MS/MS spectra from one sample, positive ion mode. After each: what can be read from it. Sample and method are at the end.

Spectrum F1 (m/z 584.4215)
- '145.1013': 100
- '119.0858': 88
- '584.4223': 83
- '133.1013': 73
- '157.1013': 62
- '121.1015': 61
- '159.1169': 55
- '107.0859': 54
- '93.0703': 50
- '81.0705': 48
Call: Candidate ion formulas, none certain: C38H54N3O2+ 0.43. Small ions: 159.1169 C12H15+, 157.1013 C12H13+, 145.1013 C11H13+, 133.1013 C10H13+, 121.1015 C9H13+, 119.0858 C9H11+, 107.0859 C8H11+, 93.0703 C7H9+, 81.0705 C6H9+. Observed at 500 s.

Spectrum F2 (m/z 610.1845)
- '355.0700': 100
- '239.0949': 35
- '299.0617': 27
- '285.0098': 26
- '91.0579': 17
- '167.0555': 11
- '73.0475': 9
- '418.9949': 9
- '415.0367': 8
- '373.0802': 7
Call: Likely siloxane background ion. Observed at 502 s.

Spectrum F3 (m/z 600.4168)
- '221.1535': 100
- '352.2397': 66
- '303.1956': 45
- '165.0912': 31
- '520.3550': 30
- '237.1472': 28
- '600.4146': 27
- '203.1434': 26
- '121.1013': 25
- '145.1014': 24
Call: Small ions: 145.1014 C11H13+, 121.1013 C9H13+. Observed at 502 s.

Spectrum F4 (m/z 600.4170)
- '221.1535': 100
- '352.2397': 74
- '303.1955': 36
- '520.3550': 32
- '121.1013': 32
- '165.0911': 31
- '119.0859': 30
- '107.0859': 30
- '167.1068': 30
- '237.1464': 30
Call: Candidate ion formulas, none certain: C36H59NO4P+ 0.12. Small ions: 121.1013 C9H13+, 119.0859 C9H11+, 107.0859 C8H11+. Observed at 503 s.

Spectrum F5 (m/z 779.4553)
- '779.4529': 100 (precursor)
- '501.2311': 22 (C22H38NaO11+)
- '519.2934': 12 (C27H44NaO8+)
- '283.1518': 6 (C13H24NaO5+)
- '184.0735': 4 (C9H12O4+•)
- '501.1595': 1
- '121.1016': 1 (C9H13+)
- '81.0705': 1 (C6H9+)
- '146.9829': 1
- '119.0851': 1 (C9H11+)
Call: Ion formula probably C40H68NaO13+. The call may need more than this one scan. Observed at 503 s.

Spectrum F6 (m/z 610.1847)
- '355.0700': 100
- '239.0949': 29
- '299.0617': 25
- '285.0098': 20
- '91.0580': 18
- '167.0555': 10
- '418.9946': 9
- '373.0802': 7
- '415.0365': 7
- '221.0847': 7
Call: Likely siloxane background ion. Observed at 504 s.

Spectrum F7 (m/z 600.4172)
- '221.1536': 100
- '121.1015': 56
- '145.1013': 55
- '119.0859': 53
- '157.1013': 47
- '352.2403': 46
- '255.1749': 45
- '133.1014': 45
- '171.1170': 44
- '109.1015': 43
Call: Small ions: 171.1170 C13H15+, 157.1013 C12H13+, 145.1013 C11H13+, 133.1014 C10H13+, 121.1015 C9H13+, 119.0859 C9H11+, 109.1015 C8H13+. Observed at 505 s.

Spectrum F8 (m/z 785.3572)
- '329.0842': 100 (C12H18NaO9+)
- '184.0734': 27 (C9H12O4+•)
- '785.3561': 26 (precursor)
- '479.2618': 8 (C24H40NaO8+)
- '335.1460': 6 (C16H24NaO6+)
Call: Ion formula probably C36H58NaO17+. This scan alone may not settle the call. Observed at 505 s.

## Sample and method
Organism listed for the study: Viridiplantae
Mass spectrometer: Orbitrap Fusion
Setting: botanical garden, adult live plants
Project: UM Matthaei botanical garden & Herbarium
